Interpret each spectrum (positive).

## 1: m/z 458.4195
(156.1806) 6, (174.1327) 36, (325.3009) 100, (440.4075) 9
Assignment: Tentative composition C27H56NO4+. Some main peaks are unassigned, so the spectrum may be mixed. RT 898 s.

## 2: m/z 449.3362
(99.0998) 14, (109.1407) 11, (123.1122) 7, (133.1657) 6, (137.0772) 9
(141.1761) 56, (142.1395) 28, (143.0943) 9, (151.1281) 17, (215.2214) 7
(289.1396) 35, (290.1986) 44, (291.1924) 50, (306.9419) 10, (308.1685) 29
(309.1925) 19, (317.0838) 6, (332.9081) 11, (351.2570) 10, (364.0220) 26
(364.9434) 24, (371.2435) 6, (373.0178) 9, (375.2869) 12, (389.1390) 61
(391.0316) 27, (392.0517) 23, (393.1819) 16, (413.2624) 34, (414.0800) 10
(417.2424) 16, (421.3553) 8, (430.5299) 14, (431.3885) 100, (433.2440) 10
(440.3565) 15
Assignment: Tentative composition C26H45N2O4+. This scan alone may not settle the call. Some main peaks are unassigned, so the spectrum may be mixed. RT 852 s.

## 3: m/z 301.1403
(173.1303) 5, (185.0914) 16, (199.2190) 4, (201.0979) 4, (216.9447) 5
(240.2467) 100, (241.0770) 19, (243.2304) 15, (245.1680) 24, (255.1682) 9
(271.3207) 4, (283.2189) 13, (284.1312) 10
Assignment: The ion is C16H22NaO4+. Another ion of the same compound would help confirm this. RT 897 s.

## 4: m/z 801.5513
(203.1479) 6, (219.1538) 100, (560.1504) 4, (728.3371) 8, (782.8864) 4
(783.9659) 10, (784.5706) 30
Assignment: Tentative composition C48H73N4O6+. This scan alone may not settle the call. Some main peaks are unassigned, so the spectrum may be mixed. RT 861 s.

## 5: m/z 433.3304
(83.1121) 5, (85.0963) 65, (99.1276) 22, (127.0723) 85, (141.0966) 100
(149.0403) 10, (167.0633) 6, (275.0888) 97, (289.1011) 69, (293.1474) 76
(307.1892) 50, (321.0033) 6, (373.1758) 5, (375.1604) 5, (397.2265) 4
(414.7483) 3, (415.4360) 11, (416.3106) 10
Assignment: Tentative composition C27H45O4+. This scan alone may not settle the call. Some main peaks are unassigned, so the spectrum may be mixed. RT 839 s.

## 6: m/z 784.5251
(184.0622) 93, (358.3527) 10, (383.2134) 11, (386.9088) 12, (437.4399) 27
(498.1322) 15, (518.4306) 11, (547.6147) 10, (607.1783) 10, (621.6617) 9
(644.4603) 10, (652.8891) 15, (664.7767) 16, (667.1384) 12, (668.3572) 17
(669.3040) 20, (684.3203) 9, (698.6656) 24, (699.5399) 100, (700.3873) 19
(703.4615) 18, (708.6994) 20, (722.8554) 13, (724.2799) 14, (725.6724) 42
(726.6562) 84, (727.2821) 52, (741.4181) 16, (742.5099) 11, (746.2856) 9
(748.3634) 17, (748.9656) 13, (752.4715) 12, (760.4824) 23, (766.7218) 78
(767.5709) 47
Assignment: Tentative composition C48H70N3O6+. Another ion of the same compound would help confirm this. RT 880 s.

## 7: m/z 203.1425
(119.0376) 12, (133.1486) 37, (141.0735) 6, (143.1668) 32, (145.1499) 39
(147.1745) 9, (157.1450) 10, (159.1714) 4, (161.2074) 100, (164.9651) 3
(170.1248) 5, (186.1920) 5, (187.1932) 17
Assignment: Tentative composition C14H19O+. This scan alone may not settle the call. Some main peaks are unassigned, so the spectrum may be mixed. RT 865 s.

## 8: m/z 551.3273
(327.0776) 3, (383.1405) 30 = C22H24O4P+, (439.2028) 100 = C26H32O4P+, (495.2657) 17 = C30H40O4P+ loss of C4H8
Assignment: [M+H]+ of C34H47O4P; best candidate, uncertain: bis(2,4-ditert-butylphenyl) phenyl phosphate, CC(C)(C)c1ccc(OP(=O)(Oc2ccccc2)Oc2ccc(C(C)(C)C)cc2C(C)(C)C)c(C(C)(C)C)c1. Likely class: Organic phosphoric acids and derivatives. (p = 0.55). RT 905 s.
Ranked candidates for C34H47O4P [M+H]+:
  bis(2,4-ditert-butylphenyl) phenyl phosphate, CC(C)(C)c1ccc(OP(=O)(Oc2ccccc2)Oc2ccc(C(C)(C)C)cc2C(C)(C)C)c(C(C)(C)C)c1: 0.55
  none of these: 0.45

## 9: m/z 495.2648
(327.0777) 15 = C18H16O4P+, (383.1404) 66 = C22H24O4P+, (439.2028) 100 = C26H32O4P+ loss of C4H8
Assignment: [M+H]+ of C30H39O4P; best candidate, uncertain: tris(4-tert-butylphenyl) phosphate, CC(C)(C)c1ccc(OP(=O)(Oc2ccc(C(C)(C)C)cc2)Oc2ccc(C(C)(C)C)cc2)cc1. Likely class: Organic phosphoric acids and derivatives. (p = 0.53). RT 908 s.
Ranked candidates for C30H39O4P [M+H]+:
  tris(4-tert-butylphenyl) phosphate, CC(C)(C)c1ccc(OP(=O)(Oc2ccc(C(C)(C)C)cc2)Oc2ccc(C(C)(C)C)cc2)cc1: 0.53
  Tris(tert-butylphenyl) phosphate, CC(C)(C)c1ccccc1OP(=O)(Oc1ccccc1C(C)(C)C)Oc1ccccc1C(C)(C)C: 0.09
  tris[4-(2-methylpropyl)phenyl] phosphate, CC(C)Cc1ccc(OP(=O)(Oc2ccc(CC(C)C)cc2)Oc2ccc(CC(C)C)cc2)cc1: 0.06
  none of these: 0.32

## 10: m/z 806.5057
(152.0067) 6 = C3H3N3NaO3+, (219.1741) 5 = C15H23O+, (241.1563) 4 = C15H22NaO+, (370.1734) 25 = C18H25N3NaO4+, (588.3405) 17
(806.5080) 100 = C48H69N3NaO6+ (precursor)
Assignment: Tentatively CC(C)Cc1cc(Cn2c(=O)n(Cc3cc(CC(C)C)c(O)c(C(C)(C)C)c3)c(=O)n(Cc3cc(CC(C)C)c(O)c(C(C)(C)C)c3)c2=O)cc(C(C)(C)C)c1O or a related isomer (C48H69N3O6, [M+Na]+). Likely class: Benzene and substituted derivatives. (p = 0.51). RT 875 s.
Ranked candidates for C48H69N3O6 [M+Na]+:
  Irganox 3114, CC(C)(C)c1cc(Cn2c(=O)n(Cc3cc(C(C)(C)C)c(O)c(C(C)(C)C)c3)c(=O)n(Cc3cc(C(C)(C)C)c(O)c(C(C)(C)C)c3)c2=O)cc(C(C)(C)C)c1O: 0.30
  CC(C)Cc1cc(Cn2c(=O)n(Cc3cc(CC(C)C)c(O)c(C(C)(C)C)c3)c(=O)n(Cc3cc(CC(C)C)c(O)c(C(C)(C)C)c3)c2=O)cc(C(C)(C)C)c1O: 0.03
  none of these: 0.67

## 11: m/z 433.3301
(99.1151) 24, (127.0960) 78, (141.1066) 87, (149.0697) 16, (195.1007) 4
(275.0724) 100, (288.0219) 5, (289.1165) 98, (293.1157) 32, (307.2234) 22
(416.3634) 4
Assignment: Tentative composition C27H45O4+. This scan alone may not settle the call. Some main peaks are unassigned, so the spectrum may be mixed. RT 872 s.

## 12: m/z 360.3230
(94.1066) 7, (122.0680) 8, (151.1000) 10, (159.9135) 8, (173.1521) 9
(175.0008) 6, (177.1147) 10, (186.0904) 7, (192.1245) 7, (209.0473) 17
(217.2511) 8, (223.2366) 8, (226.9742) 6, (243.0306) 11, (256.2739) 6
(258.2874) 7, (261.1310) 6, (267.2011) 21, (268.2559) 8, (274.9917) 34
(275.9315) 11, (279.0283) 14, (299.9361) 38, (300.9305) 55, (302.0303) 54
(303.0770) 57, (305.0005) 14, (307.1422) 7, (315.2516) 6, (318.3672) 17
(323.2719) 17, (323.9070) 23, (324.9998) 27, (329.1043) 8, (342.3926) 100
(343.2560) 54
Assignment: The ion is C22H43NNaO+. Another ion of the same compound would help confirm this. Some main peaks are unassigned, so the spectrum may be mixed. RT 845 s.

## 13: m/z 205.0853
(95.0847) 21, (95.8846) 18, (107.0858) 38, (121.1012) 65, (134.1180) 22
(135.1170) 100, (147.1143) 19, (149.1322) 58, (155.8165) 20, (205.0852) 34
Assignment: The ion is C12H13O3+. This scan alone may not settle the call. RT 835 s.

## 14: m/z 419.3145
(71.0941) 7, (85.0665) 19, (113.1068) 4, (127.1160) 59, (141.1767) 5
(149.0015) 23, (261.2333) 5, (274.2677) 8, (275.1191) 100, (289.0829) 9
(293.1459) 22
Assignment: Tentative composition C26H43O4+. This scan alone may not settle the call. Some main peaks are unassigned, so the spectrum may be mixed. RT 840 s.

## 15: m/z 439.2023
(327.0777) 58 = C18H16O4P+, (383.1403) 100 = C22H24O4P+ loss of C4H8, (439.2027) 56 = C26H32O4P+ (precursor)
Assignment: Ion C26H32O4P+, likely [M+H]+ of C26H31O4P; structure open. (p = 0.78). RT 908 s.
Ranked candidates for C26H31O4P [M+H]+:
  bis(4-tert-butylphenyl) phenyl phosphate, CC(C)(C)c1ccc(OP(=O)(Oc2ccccc2)Oc2ccc(C(C)(C)C)cc2)cc1: 0.30
  bis(2-tert-butylphenyl) phenyl phosphate, CC(C)(C)c1ccccc1OP(=O)(Oc1ccccc1)Oc1ccccc1C(C)(C)C: 0.12
  (2,4-ditert-butylphenyl) diphenyl phosphate, CC(C)(C)c1ccc(OP(=O)(Oc2ccccc2)Oc2ccccc2)c(C(C)(C)C)c1: 0.03
  none of these: 0.55

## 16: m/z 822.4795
(300.1205) 7 = C12H23KNO5+, (386.1000) 15 = C18H21KNO6+, (518.2557) 22 = C32H37KN3O+, (548.3389) 9 = C35H47KN3+, (604.3332) 97
(765.4331) 4, (766.4658) 100 = C46H67KN2O5+•
Assignment: Tentative composition C48H69KN3O6+. Another ion of the same compound would help confirm this. (p = 0.52). RT 867 s.

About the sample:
Acquired on: LTQ Velos ETD
Sample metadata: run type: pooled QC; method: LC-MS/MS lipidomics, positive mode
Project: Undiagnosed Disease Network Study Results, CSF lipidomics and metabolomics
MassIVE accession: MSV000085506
